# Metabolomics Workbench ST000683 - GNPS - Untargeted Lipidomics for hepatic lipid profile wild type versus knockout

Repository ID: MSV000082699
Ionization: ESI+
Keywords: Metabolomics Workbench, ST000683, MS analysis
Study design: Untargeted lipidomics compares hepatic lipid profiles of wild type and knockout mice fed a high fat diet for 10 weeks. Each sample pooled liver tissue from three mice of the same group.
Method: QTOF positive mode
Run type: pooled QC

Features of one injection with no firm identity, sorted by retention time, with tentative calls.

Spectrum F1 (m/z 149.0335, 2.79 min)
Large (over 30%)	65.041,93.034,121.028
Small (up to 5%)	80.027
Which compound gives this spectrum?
Best ion formula, uncertain: C7H5N2O2+.

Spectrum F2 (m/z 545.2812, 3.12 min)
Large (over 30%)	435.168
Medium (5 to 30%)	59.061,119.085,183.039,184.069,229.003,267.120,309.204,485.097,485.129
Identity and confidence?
Low-mass fragments fit 119.085 C9H11+, 59.061 C2H7N2+.

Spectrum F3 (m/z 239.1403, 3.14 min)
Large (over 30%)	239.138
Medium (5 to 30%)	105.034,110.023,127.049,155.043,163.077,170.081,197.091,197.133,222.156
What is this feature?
Low-mass fragments fit 110.023 C5H4NO2+.

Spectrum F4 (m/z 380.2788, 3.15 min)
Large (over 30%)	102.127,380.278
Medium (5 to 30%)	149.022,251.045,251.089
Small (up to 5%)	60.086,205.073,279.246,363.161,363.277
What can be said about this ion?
Low-mass fragments fit 102.127 C6H16N+. Tentative formulas, best first: C22H38NO4+ (35% of fragment height).

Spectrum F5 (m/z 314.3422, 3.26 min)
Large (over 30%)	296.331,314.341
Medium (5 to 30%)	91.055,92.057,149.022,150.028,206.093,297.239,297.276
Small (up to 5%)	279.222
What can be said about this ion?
Best ion formula, uncertain: C20H44NO+.
Peak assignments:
- m/z 314.341 C20H44NO+ precursor
- m/z 296.331 C20H42N+
Candidates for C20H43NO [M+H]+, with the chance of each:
- Paecilaminol, CCC(C)CC(C)CCCCCCCCCCC(O)C(C)N: 0.23
- other: 0.77

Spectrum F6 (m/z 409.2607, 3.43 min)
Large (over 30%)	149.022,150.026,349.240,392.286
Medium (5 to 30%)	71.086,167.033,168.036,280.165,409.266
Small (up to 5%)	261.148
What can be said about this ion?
Losses from the precursor: C2H4O2 to 349.240. Low-mass fragments fit 71.086 C5H11+.

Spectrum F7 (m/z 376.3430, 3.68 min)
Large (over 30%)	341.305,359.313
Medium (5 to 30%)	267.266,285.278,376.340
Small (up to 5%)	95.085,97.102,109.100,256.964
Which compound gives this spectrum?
Best ion formula, uncertain: C21H46NO4+. This ion alone may not settle the call.
Peak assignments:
- m/z 376.340 C21H46NO4+ precursor
- m/z 341.305 C21H41O3+
- m/z 285.278 C18H37O2+

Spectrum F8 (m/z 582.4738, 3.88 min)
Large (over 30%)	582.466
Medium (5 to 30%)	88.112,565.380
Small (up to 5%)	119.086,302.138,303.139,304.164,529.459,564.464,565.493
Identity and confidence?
Losses from the precursor: H2O to 564.464. Low-mass fragments fit 119.086 C9H11+, 88.112 C5H14N+.

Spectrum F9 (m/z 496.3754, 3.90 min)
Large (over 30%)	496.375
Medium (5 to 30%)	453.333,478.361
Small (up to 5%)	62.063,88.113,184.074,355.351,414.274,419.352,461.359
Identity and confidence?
Best ion formula, uncertain: C25H55NO6P+. This scan alone may not settle the call.
Peak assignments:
- m/z 496.375 C25H55NO6P+ precursor
- m/z 453.333 C23H50O6P+
- m/z 184.074 C5H15NO4P+
- m/z 88.113 C5H14N+

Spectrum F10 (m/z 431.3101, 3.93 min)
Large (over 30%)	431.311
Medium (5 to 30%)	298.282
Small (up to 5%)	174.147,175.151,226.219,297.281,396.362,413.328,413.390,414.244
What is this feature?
Best ion formula, uncertain: C25H44NaO4+. This ion alone may not settle the call.

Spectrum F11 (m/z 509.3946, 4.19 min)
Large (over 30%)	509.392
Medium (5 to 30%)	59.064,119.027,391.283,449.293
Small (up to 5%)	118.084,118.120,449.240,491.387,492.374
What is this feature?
The ion is C29H53N2O5+. This ion alone may not settle the call.

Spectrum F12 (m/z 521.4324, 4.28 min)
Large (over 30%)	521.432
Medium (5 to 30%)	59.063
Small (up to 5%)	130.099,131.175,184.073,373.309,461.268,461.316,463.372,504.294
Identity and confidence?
No annotation.

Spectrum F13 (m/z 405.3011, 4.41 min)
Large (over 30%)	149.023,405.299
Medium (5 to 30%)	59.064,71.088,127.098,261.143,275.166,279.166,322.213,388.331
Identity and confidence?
Best ion formula, uncertain: C25H41O4+. This scan alone may not settle the call.

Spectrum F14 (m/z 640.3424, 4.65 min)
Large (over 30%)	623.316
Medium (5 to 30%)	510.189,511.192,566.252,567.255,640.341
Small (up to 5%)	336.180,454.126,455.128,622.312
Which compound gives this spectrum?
Losses from the precursor: NH3 to 623.316. Tentative formulas, best first: C31H50N3O11+ (78% of fragment height).

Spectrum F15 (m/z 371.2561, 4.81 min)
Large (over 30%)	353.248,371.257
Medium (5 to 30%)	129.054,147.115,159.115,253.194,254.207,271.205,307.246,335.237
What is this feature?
Tentatively 3alpha,6beta,7beta-Trihydroxy-5beta-chol-22-en-24-oic Acid, CC(C=CC(=O)O)C1CCC2C3C(O)C(O)C4CC(O)CCC4(C)C3CCC12C or a related isomer (C24H38O5, [M+H-2H2O]+).
Peak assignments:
- m/z 371.257 C24H35O3+ precursor
- m/z 353.248 C24H33O2+
- m/z 335.237 C24H31O+
- m/z 271.205 C19H27O+
- m/z 253.194 C19H25+
- m/z 129.054 C6H9O3+
Candidates, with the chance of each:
- 3alpha,6beta,7beta-Trihydroxy-5beta-chol-22-en-24-oic Acid, CC(C=CC(=O)O)C1CCC2C3C(O)C(O)C4CC(O)CCC4(C)C3CCC12C as [M+H-2H2O]+: 0.23
- 3beta-Hydroxychola-5,16,22-trien-24-oic Acid, CC(C=CC(=O)O)C1=CCC2C3CC=C4CC(O)CCC4(C)C3CCC12C as [M+H]+: 0.03
- other: 0.74

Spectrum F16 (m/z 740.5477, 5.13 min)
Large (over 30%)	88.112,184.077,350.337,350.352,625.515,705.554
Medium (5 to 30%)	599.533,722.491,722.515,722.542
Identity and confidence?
Losses from the precursor: C2H8NO4P to 599.533. Low-mass fragments fit 88.112 C5H14N+.

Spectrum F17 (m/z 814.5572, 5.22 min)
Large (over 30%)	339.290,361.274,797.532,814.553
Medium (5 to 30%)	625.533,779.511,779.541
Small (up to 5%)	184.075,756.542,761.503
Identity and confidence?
Losses from the precursor: NH3 to 797.532. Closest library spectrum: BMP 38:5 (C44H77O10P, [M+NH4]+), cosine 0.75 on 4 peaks; too weak to name it.

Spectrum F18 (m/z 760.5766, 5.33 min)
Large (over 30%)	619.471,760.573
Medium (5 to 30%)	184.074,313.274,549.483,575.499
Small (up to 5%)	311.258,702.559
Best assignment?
Best ion formula, uncertain: C42H81NO8P+. The selected precursor is its M+2 isotope peak.

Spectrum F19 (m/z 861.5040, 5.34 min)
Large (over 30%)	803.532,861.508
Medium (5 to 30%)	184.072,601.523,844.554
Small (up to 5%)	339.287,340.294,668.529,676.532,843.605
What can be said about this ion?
Best ion formula, uncertain: C46H79KO10P+. This ion alone may not settle the call.

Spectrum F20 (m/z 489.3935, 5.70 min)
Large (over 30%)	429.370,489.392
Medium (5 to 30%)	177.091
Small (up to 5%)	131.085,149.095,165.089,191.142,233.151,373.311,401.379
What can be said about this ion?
The ion is C31H53O4+.

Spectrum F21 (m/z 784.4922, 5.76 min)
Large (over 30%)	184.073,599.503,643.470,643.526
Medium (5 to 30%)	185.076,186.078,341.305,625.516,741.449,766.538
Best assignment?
Best ion formula, uncertain: C43H72NNaO8P+. This ion alone may not settle the call.
Peak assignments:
- m/z 741.449 C41H67NaO8P+
- m/z 643.470 C41H64NaO4+
- m/z 341.305 C21H41O3+

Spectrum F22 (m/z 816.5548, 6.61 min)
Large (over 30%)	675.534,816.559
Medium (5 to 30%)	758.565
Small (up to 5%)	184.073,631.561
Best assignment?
Best ion formula, uncertain: C47H79NO8P+.
Peak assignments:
- m/z 816.559 C47H79NO8P+ precursor
- m/z 758.565 C46H79O6P+•
- m/z 675.534 C45H71O4+
- m/z 184.073 C5H15NO4P+

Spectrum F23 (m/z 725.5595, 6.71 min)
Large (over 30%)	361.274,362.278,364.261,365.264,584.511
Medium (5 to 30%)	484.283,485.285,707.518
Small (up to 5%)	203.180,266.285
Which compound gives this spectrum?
Tentative formulas, best first: C41H78N2O6P+ (81% of fragment height).

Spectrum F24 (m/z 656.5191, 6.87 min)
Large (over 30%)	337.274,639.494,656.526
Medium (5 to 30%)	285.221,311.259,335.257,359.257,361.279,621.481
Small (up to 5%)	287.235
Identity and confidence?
The ion is C41H70NO5+.
Peak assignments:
- m/z 656.526 C41H70NO5+ precursor
- m/z 359.257 C23H35O3+
- m/z 337.274 C21H37O3+
- m/z 335.257 C21H35O3+
- m/z 311.259 C19H35O3+
- m/z 285.221 C20H29O+

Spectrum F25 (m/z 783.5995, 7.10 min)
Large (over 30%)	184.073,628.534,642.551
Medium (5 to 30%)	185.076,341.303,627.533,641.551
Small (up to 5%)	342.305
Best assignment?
Best ion formula, uncertain: C44H84N2O7P+.
Peak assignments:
- m/z 184.073 C5H15NO4P+

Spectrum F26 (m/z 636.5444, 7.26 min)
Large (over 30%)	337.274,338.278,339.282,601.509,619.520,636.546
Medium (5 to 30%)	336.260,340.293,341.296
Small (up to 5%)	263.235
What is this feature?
Losses from the precursor: NH3 to 619.520, H2O + NH3 to 601.509.

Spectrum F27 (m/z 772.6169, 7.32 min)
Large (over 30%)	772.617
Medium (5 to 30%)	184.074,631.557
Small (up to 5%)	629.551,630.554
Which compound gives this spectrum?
Likely formula C44H86NO7P ([M+H]+, ion C44H87NO7P+). This scan alone may not settle the call.
Peak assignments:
- m/z 772.617 C44H87NO7P+ precursor
- m/z 629.551 C41H73O4+
- m/z 184.074 C5H15NO4P+

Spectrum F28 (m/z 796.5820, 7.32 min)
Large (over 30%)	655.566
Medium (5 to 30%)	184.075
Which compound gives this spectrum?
Best ion formula, uncertain: C45H83NO8P+.
Peak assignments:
- m/z 655.566 C43H75O4+
- m/z 184.075 C12H10NO+

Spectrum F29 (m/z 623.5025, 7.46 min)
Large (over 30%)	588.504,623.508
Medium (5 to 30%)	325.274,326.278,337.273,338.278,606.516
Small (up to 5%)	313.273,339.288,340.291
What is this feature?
The ion is C41H67O4+. This ion alone may not settle the call.

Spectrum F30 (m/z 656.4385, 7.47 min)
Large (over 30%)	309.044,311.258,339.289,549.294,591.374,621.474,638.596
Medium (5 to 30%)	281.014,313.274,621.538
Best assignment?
No confident match or formula.

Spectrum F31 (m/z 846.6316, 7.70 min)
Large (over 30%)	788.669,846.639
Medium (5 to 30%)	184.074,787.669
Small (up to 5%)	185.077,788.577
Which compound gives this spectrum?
Best ion formula, uncertain: C48H90NNaO7P+. This ion alone may not settle the call.

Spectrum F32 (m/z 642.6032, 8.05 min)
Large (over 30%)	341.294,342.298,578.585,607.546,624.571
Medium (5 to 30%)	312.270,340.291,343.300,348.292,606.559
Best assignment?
Best ion formula, uncertain: C39H80NO5+.
Peak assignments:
- m/z 578.585 C38H76NO2+
- m/z 348.292 C22H38NO2+
- m/z 312.270 C22H34N+

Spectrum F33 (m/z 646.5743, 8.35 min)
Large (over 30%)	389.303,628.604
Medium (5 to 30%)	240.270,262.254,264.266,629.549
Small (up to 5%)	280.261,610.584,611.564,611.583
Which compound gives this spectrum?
Best ion formula, uncertain: C41H76NO4+.
Peak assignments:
- m/z 629.549 C41H73O4+
- m/z 389.303 C25H41O3+
- m/z 262.254 C18H32N+
- m/z 240.270 C16H34N+

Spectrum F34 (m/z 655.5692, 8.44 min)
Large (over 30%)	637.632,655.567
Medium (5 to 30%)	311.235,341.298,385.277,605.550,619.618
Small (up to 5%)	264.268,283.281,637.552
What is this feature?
Best ion formula, uncertain: C39H76NO6+. The selected precursor is its M+1 isotope peak.
